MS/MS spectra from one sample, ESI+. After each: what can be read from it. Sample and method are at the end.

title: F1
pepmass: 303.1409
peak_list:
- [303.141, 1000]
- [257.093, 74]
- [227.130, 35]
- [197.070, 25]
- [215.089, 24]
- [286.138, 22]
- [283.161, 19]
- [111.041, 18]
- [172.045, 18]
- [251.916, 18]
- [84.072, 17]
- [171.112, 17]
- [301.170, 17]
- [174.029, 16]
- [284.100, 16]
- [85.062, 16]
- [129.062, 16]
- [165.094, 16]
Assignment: No confident formula. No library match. RT = 2.3 min

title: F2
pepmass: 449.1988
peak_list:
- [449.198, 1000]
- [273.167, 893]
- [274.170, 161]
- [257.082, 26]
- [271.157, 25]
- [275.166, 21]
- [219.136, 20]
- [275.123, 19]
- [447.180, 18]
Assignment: C18H34NaO11+; most likely C18H34O11 as [M+Na]+. No structure assigned. RT = 2.5 min.
Assigned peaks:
- 273.167 C12H26NaO5+
- 449.198 C18H34NaO11+ precursor

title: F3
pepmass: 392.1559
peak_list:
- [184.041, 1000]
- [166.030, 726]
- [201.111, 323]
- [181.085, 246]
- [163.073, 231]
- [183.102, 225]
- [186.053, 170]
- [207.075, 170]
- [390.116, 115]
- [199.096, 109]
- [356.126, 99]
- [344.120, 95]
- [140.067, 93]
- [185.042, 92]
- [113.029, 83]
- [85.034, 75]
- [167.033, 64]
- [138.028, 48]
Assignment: The ion is C16H26NO10+. This scan alone may not settle the call. RT = 2.6 min

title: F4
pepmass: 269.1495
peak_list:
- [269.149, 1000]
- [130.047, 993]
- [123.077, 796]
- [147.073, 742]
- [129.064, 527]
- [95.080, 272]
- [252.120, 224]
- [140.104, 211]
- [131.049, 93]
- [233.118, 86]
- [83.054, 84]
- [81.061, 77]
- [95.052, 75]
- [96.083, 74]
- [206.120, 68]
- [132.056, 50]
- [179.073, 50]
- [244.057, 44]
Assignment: The ion is C13H21N2O4+. This scan alone may not settle the call. RT = 2.6 min

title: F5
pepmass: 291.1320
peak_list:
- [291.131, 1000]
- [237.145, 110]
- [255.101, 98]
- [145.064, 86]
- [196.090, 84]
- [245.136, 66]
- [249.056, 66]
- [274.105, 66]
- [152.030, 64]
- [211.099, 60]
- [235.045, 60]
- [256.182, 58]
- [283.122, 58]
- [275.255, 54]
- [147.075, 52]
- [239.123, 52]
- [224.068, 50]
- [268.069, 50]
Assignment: The ion is C13H20N2NaO4+. This ion alone may not settle the call. RT = 2.6 min

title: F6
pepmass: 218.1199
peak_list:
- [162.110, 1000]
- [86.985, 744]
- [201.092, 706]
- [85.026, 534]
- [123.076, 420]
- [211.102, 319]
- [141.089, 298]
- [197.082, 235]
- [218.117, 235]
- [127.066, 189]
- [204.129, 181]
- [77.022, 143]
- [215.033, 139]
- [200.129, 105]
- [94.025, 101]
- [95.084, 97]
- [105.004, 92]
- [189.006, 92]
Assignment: Tentative composition C10H20NO2S+. This scan alone may not settle the call. Much of the strong signal is not assigned to this ion. RT = 2.6 min

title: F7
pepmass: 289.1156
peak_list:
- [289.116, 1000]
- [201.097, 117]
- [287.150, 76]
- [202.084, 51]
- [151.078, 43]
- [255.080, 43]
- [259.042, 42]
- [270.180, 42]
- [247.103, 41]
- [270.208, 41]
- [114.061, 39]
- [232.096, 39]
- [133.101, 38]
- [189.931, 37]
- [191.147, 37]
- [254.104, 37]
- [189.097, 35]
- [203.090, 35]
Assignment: Neutral losses: C2H2O to 247.103. Fragments with one fitting formula: 133.101 C10H13+. No confident formula. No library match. RT = 2.7 min

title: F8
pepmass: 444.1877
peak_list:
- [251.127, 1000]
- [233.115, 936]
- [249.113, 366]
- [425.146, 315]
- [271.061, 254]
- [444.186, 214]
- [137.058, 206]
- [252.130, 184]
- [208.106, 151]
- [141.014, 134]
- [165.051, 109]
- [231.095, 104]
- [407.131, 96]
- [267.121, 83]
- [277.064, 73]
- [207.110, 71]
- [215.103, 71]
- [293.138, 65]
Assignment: C20H30NO10+; most likely C20H26O10 as [M+NH4]+. No structure assigned. This scan alone may not settle the call. RT = 2.8 min.
Assigned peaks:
- 137.058 C8H9O2+
- 233.115 C14H17O3+
- 249.113 C14H17O4+
- 251.127 C14H19O4+
- 267.121 C14H19O5+
- 293.138 C16H21O5+
- 444.186 C20H30NO10+ precursor
Ranked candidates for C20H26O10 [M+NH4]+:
- delta-CEHC glucuronide, Cc1cc(OC2OC(C(=O)O)C(O)C(O)C2O)cc2c1OC(C)(CCC(=O)O)CC2 0.11
- not listed 0.89

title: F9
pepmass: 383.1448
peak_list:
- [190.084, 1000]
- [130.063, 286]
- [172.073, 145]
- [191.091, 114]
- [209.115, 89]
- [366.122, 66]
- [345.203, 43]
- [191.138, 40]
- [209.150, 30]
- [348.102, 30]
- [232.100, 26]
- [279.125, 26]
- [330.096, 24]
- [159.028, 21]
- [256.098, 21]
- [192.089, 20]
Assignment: Formula candidates: C17H23N2O8+ 0.59. Top candidate: [M+H]+ of C17H22N2O8. Assuming C17H23N2O8+: fragment formulas: 209.115 C12H17O3+, 191.091 C8H15O5+, 190.084 C11H12NO2+. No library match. RT = 2.8 min

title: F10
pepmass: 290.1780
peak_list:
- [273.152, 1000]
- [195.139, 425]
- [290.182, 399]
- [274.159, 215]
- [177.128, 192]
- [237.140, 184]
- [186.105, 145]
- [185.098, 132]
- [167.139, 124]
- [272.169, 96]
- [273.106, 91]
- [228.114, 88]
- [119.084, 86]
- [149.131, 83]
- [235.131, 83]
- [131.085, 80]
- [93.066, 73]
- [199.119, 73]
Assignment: Neutral losses: NH3 to 273.152. Formula candidates: C14H28NO3S+ 0.72. Top candidate: [M+H]+ of C14H27NO3S. Assuming C14H28NO3S+: fragment formulas: 273.152 C14H25O3S+, 272.169 C14H26NO2S+, 195.139 C12H19O2+, 185.098 C10H17OS+, 177.128 C12H17O+, 149.131 C11H17+, 131.085 C10H11+, 119.084 C9H11+. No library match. RT = 2.8 min

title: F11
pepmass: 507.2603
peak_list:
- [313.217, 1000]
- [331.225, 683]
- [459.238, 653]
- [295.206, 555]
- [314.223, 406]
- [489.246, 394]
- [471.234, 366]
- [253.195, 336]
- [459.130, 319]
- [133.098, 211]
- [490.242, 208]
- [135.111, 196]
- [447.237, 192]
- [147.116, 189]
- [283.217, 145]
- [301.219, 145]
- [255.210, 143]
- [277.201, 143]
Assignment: Tentative composition C27H39O9+. RT = 2.9 min.
Assigned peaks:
- 147.116 C11H15+
- 253.195 C19H25+
- 255.210 C19H27+
- 277.201 C14H29O5+
- 295.206 C21H27O+
- 313.217 C21H29O2+
- 331.225 C21H31O3+
- 447.237 C25H35O7+
- 459.238 C26H35O7+
- 471.234 C27H35O7+
- 489.246 C27H37O8+

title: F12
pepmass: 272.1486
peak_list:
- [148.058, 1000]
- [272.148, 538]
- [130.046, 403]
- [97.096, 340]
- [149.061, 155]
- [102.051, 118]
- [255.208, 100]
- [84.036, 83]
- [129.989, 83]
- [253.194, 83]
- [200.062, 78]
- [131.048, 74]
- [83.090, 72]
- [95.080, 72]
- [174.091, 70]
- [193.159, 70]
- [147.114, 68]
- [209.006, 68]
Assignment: Tentative composition C13H22NO5+. RT = 3.0 min

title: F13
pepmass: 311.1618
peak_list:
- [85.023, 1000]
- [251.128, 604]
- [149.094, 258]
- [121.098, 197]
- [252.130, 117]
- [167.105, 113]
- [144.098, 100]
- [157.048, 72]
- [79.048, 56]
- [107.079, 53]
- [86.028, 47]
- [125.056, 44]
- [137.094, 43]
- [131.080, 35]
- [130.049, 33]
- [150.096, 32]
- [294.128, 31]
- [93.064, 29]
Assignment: Tentative composition C20H23O3+. This scan alone may not settle the call. RT = 3.1 min

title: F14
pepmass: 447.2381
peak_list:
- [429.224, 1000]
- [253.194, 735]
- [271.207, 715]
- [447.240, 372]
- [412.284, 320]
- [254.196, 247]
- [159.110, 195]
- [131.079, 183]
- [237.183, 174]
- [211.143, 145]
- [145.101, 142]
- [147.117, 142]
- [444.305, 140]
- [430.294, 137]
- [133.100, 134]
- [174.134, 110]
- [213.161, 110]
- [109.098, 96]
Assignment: Tentative composition C25H35O7+. RT = 3.1 min.
Assigned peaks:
- 133.100 C10H13+
- 145.101 C11H13+
- 147.117 C11H15+
- 213.161 C16H21+
- 237.183 C15H25O2+
- 253.194 C19H25+
- 271.207 C19H27O+
- 429.224 C25H33O6+
- 447.240 C25H35O7+ precursor

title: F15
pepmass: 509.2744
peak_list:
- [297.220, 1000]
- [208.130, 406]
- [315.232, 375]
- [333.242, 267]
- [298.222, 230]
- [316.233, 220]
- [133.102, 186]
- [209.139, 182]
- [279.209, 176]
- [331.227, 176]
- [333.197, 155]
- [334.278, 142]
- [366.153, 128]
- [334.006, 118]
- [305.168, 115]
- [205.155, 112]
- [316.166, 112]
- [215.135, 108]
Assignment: Tentative composition C27H41O9+. RT = 3.1 min.
Assigned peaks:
- 133.102 C10H13+
- 209.139 C9H21O5+
- 279.209 C21H27+
- 297.220 C21H29O+
- 315.232 C21H31O2+
- 331.227 C21H31O3+
- 333.242 C21H33O3+

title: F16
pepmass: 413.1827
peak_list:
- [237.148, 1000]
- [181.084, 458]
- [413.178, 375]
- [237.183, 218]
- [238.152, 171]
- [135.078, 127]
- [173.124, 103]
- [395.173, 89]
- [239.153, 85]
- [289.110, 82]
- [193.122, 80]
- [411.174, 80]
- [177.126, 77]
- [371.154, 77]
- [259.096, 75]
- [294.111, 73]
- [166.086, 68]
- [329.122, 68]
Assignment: Neutral losses: C6H8O6 to 237.148. Formula candidates: C21H25N4O5+ 0.20. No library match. RT = 3.2 min

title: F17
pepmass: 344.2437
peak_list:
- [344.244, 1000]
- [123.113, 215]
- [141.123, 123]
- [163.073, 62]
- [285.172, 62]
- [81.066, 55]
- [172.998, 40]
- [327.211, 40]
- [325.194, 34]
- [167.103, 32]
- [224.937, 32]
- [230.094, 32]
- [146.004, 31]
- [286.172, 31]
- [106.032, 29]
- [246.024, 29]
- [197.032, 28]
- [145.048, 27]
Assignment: Tentative composition C18H34NO5+. This ion alone may not settle the call. RT = 3.2 min

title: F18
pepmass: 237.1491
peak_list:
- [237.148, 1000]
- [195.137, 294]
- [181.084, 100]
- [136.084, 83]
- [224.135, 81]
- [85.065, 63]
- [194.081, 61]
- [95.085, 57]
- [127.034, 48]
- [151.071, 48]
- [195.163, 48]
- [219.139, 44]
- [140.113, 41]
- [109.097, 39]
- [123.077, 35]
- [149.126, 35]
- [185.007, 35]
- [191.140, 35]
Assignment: Tentative composition C14H21O3+. RT = 3.3 min.
Assigned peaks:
- 85.065 C5H9O+
- 95.085 C7H11+
- 181.084 C10H13O3+
- 191.140 C13H19O+
- 195.137 C12H19O2+
- 219.139 C14H19O2+
- 237.148 C14H21O3+ precursor

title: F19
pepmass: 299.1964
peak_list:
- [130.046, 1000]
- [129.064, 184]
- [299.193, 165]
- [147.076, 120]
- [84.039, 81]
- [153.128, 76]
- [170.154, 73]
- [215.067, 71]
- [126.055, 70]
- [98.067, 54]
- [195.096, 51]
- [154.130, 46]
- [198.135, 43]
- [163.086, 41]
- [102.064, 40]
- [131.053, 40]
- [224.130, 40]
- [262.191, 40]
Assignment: C15H27N2O4+; most likely C15H26N2O4 as [M+H]+. No structure assigned. Much of the strong signal is not assigned to this ion. RT = 3.4 min

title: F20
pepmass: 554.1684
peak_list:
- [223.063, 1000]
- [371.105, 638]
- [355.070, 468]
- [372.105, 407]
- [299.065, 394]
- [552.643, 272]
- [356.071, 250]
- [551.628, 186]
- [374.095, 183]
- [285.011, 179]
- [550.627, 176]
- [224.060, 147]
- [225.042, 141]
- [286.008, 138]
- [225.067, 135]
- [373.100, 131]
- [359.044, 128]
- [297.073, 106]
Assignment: No confident formula. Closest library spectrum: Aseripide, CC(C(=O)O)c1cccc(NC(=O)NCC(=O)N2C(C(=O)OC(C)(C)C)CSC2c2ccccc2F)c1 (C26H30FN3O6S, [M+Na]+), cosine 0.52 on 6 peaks; too weak to name it. RT = 5.4 min

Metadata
Species: Homo sapiens
Mass spectrometer: maXis
Sample: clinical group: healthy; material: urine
Data set: DrugMetabolism
Repository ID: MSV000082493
